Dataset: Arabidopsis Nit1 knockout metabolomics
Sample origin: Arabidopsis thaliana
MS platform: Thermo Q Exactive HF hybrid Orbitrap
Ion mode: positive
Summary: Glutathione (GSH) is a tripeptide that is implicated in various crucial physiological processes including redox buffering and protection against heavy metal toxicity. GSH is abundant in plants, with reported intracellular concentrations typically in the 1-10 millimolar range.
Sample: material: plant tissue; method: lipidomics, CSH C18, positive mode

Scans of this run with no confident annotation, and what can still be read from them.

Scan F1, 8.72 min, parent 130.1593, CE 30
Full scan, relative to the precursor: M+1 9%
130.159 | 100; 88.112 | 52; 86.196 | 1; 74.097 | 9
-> Composition C8H20N+; not identified further. Class: Organonitrogen compounds.
Peaks: 74.097: C4H12N+; 88.112: C5H14N+; 130.159: C8H20N+ precursor

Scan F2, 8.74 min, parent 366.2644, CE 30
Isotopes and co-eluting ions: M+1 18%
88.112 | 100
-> Tentative composition C21H36NO4+.
Peaks: 88.112: C5H14N+

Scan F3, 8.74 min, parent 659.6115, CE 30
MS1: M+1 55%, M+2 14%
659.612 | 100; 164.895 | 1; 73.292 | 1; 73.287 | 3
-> Tentative composition C45H80NaO+. Another ion of the same compound would help confirm this.

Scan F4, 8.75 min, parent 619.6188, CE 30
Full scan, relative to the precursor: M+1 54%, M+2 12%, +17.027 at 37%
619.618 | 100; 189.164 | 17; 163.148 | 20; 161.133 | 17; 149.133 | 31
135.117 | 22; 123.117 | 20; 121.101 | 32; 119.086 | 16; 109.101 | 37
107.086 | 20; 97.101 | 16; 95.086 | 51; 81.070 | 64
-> Formula candidates: C45H79+, score 0.56. Under C45H79+: main product ions: 189.164 C14H21+, 163.148 C12H19+, 161.133 C12H17+, 149.133 C11H17+, 135.117 C10H15+, 123.117 C9H15+, 119.086 C9H11+, 109.101 C8H13+, 107.086 C8H11+, 97.101 C7H13+, 95.086 C7H11+, 81.070 C6H9+.

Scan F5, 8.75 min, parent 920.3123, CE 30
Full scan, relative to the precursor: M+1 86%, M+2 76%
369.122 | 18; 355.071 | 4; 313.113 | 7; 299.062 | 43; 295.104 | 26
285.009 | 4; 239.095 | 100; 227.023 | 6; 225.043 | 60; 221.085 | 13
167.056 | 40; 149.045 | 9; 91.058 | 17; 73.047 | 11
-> Reads as siloxane background ion.

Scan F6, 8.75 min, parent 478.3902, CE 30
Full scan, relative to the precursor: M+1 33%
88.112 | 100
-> Composition C29H52NO4+; not identified further. A better scan would help confirm this.
Peaks: 88.112: C5H14N+

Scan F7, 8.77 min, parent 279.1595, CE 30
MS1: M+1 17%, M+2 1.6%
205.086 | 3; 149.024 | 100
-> Tentatively Dibutyl phthalate, CCCCOC(=O)c1ccccc1C(=O)OCCCC or a related isomer (C16H22O4, [M+H]+). Class: Benzene and substituted derivatives.
Peaks: 149.024: C8H5O3+
Possible structures for C16H22O4 [M+H]+ (probability): Dibutyl phthalate, CCCCOC(=O)c1ccccc1C(=O)OCCCC, p=0.48; Diisobutyl phthalate, CC(C)COC(=O)c1ccccc1C(=O)OCC(C)C, p=0.06; Octyl hydrogen phthalate, CCCCCCCCOC(=O)c1ccccc1C(=O)O, p=0.05; other, p=0.41

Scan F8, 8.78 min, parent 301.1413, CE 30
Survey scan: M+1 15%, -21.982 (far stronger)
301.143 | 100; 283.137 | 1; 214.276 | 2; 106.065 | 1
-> Composition C16H22NaO4+; not identified further. A better scan would help confirm this.

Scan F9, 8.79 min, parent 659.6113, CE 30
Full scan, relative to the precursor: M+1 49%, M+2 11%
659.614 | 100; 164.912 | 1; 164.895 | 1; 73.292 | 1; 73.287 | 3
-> Tentative composition C45H80NaO+. Another ion of the same compound would help confirm this.

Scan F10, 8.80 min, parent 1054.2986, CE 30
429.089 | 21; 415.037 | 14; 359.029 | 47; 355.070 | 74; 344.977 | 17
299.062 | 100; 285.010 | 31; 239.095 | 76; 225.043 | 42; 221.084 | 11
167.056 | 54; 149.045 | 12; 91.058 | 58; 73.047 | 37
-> Reads as siloxane background ion.

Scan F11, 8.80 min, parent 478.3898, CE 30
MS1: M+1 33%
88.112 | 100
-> Composition C29H52NO4+; not identified further. Class: Steroids and steroid derivatives. A better scan would help confirm this.
Peaks: 88.112: C5H14N+

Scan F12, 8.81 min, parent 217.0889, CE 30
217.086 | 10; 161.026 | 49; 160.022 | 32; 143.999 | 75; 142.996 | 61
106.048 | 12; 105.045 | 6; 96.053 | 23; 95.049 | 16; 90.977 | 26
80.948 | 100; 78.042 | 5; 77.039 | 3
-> Precursor loses C4H8 to 161.026. Fragments with one fitting formula: 95.049 C6H7O+.

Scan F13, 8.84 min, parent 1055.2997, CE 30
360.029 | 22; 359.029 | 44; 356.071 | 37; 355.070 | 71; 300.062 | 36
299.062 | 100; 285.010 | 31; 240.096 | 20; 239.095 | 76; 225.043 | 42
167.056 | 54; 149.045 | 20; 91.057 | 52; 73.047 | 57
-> Reads as siloxane background ion.

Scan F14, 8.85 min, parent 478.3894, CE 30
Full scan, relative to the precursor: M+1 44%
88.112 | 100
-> Composition C29H52NO4+; not identified further. Class: Steroids and steroid derivatives. A better scan would help confirm this.
Peaks: 88.112: C5H14N+

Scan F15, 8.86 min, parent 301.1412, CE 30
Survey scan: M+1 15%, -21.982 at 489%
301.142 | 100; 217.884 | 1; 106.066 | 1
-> Composition C16H22NaO4+; not identified further. A better scan would help confirm this.

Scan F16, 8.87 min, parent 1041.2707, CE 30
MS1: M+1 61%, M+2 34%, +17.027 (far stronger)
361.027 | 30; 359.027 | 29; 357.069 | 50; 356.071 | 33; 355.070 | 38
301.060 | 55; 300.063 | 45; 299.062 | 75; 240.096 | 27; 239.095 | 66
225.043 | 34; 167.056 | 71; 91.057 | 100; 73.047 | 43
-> Unassigned.

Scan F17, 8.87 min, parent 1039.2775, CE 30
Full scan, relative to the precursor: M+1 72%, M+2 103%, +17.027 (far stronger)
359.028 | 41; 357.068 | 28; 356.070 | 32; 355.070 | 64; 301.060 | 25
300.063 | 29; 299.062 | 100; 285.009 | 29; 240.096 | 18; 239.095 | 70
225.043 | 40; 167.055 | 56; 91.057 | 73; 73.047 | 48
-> Reads as siloxane background ion.

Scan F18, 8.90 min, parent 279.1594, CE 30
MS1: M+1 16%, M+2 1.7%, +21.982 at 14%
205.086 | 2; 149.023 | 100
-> Tentatively Dibutyl phthalate, CCCCOC(=O)c1ccccc1C(=O)OCCCC or a related isomer (C16H22O4, [M+H]+). Class: Benzene and substituted derivatives.
Peaks: 149.023: C8H5O3+
Possible structures for C16H22O4 [M+H]+ (probability): Dibutyl phthalate, CCCCOC(=O)c1ccccc1C(=O)OCCCC, p=0.48; Diisobutyl phthalate, CC(C)COC(=O)c1ccccc1C(=O)OCC(C)C, p=0.07; Octyl hydrogen phthalate, CCCCCCCCOC(=O)c1ccccc1C(=O)O, p=0.05; MEHP, CCCCC(CC)COC(=O)c1ccccc1C(=O)O, p=0.04; other, p=0.36

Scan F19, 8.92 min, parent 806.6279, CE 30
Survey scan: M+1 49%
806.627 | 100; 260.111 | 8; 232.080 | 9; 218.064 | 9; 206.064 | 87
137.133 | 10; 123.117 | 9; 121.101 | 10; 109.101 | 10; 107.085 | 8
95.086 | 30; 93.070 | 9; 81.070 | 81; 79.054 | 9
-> Fragments with one fitting formula: 137.133 C10H17+, 123.117 C9H15+, 109.101 C8H13+, 107.085 C8H11+, 95.086 C7H11+, 93.070 C7H9+, 81.070 C6H9+, 79.054 C6H7+.

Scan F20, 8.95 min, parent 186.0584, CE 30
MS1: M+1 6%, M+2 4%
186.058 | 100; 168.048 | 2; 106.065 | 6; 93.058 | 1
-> Tentative composition C8H12NO2S+. The call may need more than this one scan.
Peaks: 93.058: C6H7N+•; 106.065: C7H8N+; 168.048: C8H10NOS+; 186.058: C8H12NO2S+ precursor

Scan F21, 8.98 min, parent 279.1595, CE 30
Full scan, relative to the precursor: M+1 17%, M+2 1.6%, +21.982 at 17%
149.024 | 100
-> Tentatively Dibutyl phthalate, CCCCOC(=O)c1ccccc1C(=O)OCCCC or a related isomer (C16H22O4, [M+H]+). Class: Benzene and substituted derivatives.
Peaks: 149.024: C8H5O3+
Possible structures for C16H22O4 [M+H]+ (probability): Dibutyl phthalate, CCCCOC(=O)c1ccccc1C(=O)OCCCC, p=0.47; Diisobutyl phthalate, CC(C)COC(=O)c1ccccc1C(=O)OCC(C)C, p=0.06; Octyl hydrogen phthalate, CCCCCCCCOC(=O)c1ccccc1C(=O)O, p=0.05; other, p=0.42

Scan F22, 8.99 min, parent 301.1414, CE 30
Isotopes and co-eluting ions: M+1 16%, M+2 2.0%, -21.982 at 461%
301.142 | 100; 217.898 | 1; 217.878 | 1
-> Tentative composition C16H22NaO4+. A better scan would help confirm this.

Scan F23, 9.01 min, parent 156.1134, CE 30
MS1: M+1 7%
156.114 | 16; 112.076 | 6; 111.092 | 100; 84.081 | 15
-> C7H14N3O+; most likely C7H13N3O as [M+H]+. No structure assigned. Class: Carboxylic acids and derivatives.
Peaks: 84.081: C5H10N+; 111.092: C6H11N2+; 112.076: C6H10NO+; 156.114: C7H14N3O+ precursor

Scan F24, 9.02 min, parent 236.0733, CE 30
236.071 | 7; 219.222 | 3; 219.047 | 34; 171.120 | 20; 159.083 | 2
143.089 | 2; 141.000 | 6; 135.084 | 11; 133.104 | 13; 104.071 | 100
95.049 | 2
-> Precursor loses NH3 to 219.047. Fragments with one fitting formula: 104.071 C4H10NO2+. The spectrum may be mixed.

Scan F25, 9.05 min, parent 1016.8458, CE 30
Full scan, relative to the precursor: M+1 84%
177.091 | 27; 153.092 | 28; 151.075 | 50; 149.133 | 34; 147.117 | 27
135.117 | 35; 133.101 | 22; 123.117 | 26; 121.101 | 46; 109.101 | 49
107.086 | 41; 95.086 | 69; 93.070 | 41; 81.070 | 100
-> Fragments with one fitting formula: 153.092 C9H13O2+, 151.075 C9H11O2+, 149.133 C11H17+, 147.117 C11H15+, 135.117 C10H15+, 133.101 C10H13+, 123.117 C9H15+, 109.101 C8H13+, 107.086 C8H11+, 95.086 C7H11+, 93.070 C7H9+, 81.070 C6H9+.

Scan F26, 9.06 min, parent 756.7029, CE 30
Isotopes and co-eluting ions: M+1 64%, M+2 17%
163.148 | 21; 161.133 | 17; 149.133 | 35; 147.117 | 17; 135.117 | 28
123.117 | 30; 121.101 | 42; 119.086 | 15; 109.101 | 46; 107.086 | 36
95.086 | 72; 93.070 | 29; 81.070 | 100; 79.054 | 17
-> Formula candidates: C53H90NO+, score 0.73. Top candidate: [M+NH4]+ of C53H86O. Under C53H90NO+: peaks explained: 163.148 C12H19+, 161.133 C12H17+, 149.133 C11H17+, 147.117 C11H15+, 135.117 C10H15+, 123.117 C9H15+, 119.086 C9H11+, 109.101 C8H13+, 107.086 C8H11+, 95.086 C7H11+, 93.070 C7H9+, 81.070 C6H9+, 79.054 C6H7+.

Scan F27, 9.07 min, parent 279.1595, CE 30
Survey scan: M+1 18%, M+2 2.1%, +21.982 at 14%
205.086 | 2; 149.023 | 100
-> Tentatively Dibutyl phthalate, CCCCOC(=O)c1ccccc1C(=O)OCCCC or a related isomer (C16H22O4, [M+H]+). Class: Benzene and substituted derivatives.
Peaks: 149.023: C8H5O3+
Possible structures for C16H22O4 [M+H]+ (probability): Dibutyl phthalate, CCCCOC(=O)c1ccccc1C(=O)OCCCC, p=0.48; Diisobutyl phthalate, CC(C)COC(=O)c1ccccc1C(=O)OCC(C)C, p=0.08; Octyl hydrogen phthalate, CCCCCCCCOC(=O)c1ccccc1C(=O)O, p=0.05; other, p=0.39

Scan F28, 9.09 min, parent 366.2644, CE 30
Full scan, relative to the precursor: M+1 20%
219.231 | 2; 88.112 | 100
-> Tentative composition C21H36NO4+.
Peaks: 88.112: C5H14N+
Possible structures for C21H32O4 [M+NH4]+ (probability): CC(=O)C1(O)CCC2C3CCC4CC(O)CCC4(C)C3C(=O)CC21C, p=0.10; other, p=0.90

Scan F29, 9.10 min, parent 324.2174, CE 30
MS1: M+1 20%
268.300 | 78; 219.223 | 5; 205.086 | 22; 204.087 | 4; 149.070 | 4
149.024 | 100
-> Tentative composition C18H30NO4+.
